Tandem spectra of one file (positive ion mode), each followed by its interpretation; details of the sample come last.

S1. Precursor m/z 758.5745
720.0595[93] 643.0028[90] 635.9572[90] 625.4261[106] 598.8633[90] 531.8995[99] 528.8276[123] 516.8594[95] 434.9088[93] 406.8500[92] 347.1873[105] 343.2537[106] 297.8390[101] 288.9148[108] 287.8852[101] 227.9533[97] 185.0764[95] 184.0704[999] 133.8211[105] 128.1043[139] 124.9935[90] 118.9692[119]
Composition C42H81NO8P+; not identified further. This scan alone may not settle the call. RT 372 s.

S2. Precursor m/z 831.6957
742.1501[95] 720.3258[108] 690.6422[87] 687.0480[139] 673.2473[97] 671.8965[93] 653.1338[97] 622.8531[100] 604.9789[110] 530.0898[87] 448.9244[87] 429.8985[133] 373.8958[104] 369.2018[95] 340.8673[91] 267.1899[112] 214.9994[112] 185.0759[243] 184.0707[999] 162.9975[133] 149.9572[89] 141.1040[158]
Best ion formula, uncertain: C47H96N2O7P+. RT 397 s.

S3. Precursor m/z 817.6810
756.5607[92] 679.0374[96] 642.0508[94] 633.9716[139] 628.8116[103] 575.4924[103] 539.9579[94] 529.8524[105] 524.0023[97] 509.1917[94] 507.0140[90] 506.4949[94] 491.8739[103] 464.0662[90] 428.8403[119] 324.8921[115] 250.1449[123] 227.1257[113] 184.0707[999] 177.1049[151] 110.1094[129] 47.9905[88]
Best ion formula, uncertain: C46H94N2O7P+. RT 419 s.

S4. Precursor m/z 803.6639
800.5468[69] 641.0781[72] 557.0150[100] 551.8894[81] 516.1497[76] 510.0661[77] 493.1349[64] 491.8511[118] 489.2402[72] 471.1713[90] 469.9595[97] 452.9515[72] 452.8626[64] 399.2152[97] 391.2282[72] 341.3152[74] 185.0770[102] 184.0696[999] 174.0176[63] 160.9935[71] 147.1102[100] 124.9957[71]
Best ion formula, uncertain: C45H92N2O7P+. RT 431 s.

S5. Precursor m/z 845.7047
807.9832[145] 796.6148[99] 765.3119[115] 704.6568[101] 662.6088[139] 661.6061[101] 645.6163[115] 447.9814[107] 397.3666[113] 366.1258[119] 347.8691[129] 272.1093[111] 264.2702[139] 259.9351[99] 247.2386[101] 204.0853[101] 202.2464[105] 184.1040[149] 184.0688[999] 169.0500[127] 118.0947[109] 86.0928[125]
Best ion formula, uncertain: C48H98N2O7P+. This scan alone may not settle the call. RT 478 s.

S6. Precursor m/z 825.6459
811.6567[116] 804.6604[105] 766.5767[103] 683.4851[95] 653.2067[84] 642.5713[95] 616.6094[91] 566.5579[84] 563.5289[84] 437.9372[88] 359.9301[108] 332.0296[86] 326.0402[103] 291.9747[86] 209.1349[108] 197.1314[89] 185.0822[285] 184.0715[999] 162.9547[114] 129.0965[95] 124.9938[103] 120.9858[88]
Best ion formula, uncertain: C47H90N2O7P+. RT 481 s.
Assigned peaks: 162.9547 C2N2O5P+; 197.1314 C15H17+; 766.5767 C44H81NO7P+ (loss of C3H9N)

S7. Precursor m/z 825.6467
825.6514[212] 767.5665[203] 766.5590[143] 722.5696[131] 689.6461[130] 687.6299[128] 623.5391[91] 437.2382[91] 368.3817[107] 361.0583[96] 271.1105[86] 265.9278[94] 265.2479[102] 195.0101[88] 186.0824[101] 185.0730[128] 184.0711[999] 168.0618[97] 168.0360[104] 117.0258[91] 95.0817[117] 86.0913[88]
Best ion formula, uncertain: C47H90N2O7P+. RT 488 s.
Assigned peaks: 767.5665 C43H80N2O7P+ (loss of C4H10); 825.6514 C47H90N2O7P+ precursor

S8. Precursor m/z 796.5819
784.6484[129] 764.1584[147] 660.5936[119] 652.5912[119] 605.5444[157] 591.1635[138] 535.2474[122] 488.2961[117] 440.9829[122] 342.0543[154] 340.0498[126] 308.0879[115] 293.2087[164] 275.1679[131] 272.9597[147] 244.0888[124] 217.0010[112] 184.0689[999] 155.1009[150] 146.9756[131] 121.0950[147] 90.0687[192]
Best ion formula, uncertain: C45H83NO8P+. RT 503 s.

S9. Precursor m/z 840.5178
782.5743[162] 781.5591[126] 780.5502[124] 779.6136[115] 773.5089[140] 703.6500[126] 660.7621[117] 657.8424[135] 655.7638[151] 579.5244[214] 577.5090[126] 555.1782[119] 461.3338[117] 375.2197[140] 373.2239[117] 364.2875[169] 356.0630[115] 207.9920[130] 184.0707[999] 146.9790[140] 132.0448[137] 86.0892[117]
A weak lead: PC 40:10;O2, C48H76NO10P, [M+H-H2O]+. RT 506 s.

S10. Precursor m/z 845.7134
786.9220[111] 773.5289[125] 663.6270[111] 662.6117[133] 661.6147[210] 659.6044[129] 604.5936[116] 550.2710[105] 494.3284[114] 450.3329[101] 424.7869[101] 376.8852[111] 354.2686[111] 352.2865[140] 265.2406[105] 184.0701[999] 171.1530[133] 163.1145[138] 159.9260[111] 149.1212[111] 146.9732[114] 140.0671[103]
Best ion formula, uncertain: C48H98N2O7P+. RT 508 s.

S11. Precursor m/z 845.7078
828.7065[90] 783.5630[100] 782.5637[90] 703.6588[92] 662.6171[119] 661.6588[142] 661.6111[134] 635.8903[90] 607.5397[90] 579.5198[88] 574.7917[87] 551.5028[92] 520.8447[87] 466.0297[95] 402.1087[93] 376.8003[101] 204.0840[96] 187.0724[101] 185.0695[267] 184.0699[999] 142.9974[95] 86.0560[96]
Best ion formula, uncertain: C48H98N2O7P+. RT 509 s.

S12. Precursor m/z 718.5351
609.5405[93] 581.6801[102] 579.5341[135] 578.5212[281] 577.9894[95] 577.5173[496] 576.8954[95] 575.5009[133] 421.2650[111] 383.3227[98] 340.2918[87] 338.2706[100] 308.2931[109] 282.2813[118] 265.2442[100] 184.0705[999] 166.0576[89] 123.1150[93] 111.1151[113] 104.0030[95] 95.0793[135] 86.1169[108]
Composition C39H77NO8P+; not identified further. RT 531 s.

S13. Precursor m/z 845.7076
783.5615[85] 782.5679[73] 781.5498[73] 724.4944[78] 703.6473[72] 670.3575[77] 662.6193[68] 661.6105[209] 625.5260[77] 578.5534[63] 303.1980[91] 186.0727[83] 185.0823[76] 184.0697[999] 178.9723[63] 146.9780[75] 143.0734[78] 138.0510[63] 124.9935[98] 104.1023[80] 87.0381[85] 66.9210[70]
Best ion formula, uncertain: C48H98N2O7P+. RT 533 s.

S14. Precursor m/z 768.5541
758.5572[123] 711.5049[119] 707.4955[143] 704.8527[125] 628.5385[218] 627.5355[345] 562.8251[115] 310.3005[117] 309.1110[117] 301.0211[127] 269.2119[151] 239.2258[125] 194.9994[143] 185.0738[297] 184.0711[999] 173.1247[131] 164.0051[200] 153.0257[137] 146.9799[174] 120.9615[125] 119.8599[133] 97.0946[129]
Best ion formula, uncertain: C43H79NO8P+. Estimated probability 0.74. RT 538 s.
Assigned peaks: 269.2119 C16H29O3+; 627.5355 C41H71O4+ (loss of C2H8NO4P); 628.5385 C37H75NO4P+ (loss of C6H4O4); 707.4955 C41H72O7P+ (loss of C2H7NO)

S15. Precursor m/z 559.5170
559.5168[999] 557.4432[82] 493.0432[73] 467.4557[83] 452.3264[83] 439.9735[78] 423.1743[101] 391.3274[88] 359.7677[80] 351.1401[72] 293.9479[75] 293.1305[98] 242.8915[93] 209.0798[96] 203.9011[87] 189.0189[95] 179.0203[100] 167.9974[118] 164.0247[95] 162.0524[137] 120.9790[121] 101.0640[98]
Best ion formula, uncertain: C34H68N2NaO2+. This ion alone may not settle the call. RT 641 s.

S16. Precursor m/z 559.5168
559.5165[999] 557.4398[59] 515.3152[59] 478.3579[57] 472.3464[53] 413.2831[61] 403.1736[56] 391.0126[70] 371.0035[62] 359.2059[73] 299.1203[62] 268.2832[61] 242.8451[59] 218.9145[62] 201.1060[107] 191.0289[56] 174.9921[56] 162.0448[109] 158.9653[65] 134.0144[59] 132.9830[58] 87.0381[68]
Best ion formula, uncertain: C34H68N2NaO2+. This ion alone may not settle the call. RT 642 s.

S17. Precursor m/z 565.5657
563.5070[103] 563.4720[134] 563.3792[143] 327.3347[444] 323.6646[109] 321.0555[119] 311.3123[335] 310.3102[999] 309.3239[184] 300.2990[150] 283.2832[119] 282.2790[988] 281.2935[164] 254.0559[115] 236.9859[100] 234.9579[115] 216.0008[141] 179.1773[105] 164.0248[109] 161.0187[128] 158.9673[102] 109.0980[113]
[M+H]+ of C36H72N2O2; a weak lead is N-[2-(hexadecanoylamino)ethyl]octadecanamide, CCCCCCCCCCCCCCCCCC(=O)NCCNC(=O)CCCCCCCCCCCCCCC or something close to it. This scan alone may not settle the call. Estimated probability 0.69. RT 655 s.
Ranked candidates for C36H72N2O2 [M+H]+: N-[2-(hexadecanoylamino)ethyl]octadecanamide, CCCCCCCCCCCCCCCCCC(=O)NCCNC(=O)CCCCCCCCCCCCCCC (69%); not listed (31%)
Assigned peaks: 179.1773 C13H23+; 281.2935 C18H37N2+; 282.2790 C18H36NO+; 309.3239 C20H41N2+; 310.3102 C20H40NO+; 327.3347 C20H43N2O+

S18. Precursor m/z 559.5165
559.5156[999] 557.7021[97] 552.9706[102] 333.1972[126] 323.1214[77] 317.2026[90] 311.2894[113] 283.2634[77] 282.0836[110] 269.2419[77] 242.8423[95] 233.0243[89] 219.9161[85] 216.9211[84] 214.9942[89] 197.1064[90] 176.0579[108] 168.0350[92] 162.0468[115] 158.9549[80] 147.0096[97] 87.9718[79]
Best ion formula, uncertain: C34H68N2NaO2+. This ion alone may not settle the call. RT 678 s.

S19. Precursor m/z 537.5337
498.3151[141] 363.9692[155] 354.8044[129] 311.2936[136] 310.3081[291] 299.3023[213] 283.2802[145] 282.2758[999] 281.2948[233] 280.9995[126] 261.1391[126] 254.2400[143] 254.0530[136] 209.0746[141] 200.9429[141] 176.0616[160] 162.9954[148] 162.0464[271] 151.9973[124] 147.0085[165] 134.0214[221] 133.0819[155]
Best ion formula, uncertain: C34H69N2O2+. This scan alone may not settle the call. Some main peaks are unassigned, so the spectrum may be mixed. RT 679 s.

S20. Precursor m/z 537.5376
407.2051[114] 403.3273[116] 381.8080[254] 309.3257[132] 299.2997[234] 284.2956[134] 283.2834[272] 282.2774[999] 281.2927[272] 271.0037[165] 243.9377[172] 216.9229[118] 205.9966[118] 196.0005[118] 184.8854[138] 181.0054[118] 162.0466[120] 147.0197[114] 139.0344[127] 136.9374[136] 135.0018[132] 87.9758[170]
Best ion formula, uncertain: C34H69N2O2+. This scan alone may not settle the call. Some main peaks are unassigned, so the spectrum may be mixed. RT 690 s.

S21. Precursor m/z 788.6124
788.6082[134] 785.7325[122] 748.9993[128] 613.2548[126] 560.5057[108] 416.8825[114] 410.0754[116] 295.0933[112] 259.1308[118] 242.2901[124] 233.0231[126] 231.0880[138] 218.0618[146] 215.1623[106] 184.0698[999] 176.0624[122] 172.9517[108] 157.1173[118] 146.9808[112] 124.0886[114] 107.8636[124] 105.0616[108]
Best ion formula, uncertain: C44H87NO8P+. RT 695 s.

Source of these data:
Acquired on: maXis
Sample: run type: blank
Project: 3D WinCF Tubes
